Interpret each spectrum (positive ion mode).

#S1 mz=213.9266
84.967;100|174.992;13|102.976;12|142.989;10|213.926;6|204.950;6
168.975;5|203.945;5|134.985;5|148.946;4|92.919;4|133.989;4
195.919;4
Reads as inorganic or metal-containing ion. A better scan would help confirm this. Elutes at 627 s.

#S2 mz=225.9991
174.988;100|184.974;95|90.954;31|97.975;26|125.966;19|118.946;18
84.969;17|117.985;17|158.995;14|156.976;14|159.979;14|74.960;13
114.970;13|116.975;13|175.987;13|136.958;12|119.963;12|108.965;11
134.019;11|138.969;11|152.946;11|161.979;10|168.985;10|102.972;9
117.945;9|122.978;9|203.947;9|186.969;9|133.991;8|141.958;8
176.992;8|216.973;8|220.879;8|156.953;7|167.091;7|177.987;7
Candidate ion formulas, none certain: C9H8NO2S2+ (54% of fragment height). If right, neutral C9H7NO2S2, [M+H]+. Under C9H8NO2S2+: assigned ions: 184.974 C7H5O2S2+, 158.995 C6H7OS2+, 125.966 C4NO2S+. Elutes at 627 s.

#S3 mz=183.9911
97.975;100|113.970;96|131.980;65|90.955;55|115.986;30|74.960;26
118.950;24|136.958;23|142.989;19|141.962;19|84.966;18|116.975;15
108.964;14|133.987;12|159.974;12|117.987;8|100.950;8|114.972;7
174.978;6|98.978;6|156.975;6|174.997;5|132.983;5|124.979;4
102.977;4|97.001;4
Reads as inorganic or metal-containing ion. Elutes at 628 s.

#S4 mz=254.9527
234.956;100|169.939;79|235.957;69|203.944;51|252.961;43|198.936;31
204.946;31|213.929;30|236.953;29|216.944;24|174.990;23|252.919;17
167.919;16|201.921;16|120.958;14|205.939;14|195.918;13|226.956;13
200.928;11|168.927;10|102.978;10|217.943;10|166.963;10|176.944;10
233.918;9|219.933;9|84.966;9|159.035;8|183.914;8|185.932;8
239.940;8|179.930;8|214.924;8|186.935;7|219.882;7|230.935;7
Reads as inorganic or metal-containing ion. Elutes at 629 s.

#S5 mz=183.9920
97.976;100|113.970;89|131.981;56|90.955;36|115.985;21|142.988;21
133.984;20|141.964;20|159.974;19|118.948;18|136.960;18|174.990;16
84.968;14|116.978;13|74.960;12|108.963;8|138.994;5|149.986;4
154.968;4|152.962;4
Reads as inorganic or metal-containing ion. Elutes at 629 s.

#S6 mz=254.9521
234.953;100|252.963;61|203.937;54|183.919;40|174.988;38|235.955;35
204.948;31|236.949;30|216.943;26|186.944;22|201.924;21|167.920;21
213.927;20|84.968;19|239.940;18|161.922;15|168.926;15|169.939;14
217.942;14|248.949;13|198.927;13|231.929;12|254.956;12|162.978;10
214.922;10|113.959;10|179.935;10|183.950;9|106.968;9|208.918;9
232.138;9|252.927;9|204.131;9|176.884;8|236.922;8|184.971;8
Reads as inorganic or metal-containing ion. A better scan would help confirm this. Elutes at 631 s.

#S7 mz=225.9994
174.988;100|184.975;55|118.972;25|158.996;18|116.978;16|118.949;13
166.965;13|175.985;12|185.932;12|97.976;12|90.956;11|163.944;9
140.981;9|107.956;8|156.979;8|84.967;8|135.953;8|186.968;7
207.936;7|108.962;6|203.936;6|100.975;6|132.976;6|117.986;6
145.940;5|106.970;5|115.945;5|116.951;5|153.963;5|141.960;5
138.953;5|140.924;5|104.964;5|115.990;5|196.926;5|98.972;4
Candidate ion formulas, none certain: C9H8NO2S2+ (44% of fragment height). Elutes at 631 s.

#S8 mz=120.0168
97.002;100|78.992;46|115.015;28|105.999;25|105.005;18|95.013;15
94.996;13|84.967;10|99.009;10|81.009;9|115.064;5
Unassigned. Elutes at 631 s.

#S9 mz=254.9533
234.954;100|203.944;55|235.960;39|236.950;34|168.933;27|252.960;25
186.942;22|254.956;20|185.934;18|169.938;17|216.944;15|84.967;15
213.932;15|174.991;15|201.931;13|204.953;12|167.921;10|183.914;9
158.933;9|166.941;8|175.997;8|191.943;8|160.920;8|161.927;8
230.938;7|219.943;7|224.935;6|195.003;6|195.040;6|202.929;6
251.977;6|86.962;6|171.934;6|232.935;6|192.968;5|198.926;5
Reads as inorganic or metal-containing ion. A better scan would help confirm this. Elutes at 632 s.

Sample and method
MS platform: impact
Method: organic extract, LC-MS positive
Run type: pooled QC
Data set: Leishmania major ear infection Apr 2017
Repository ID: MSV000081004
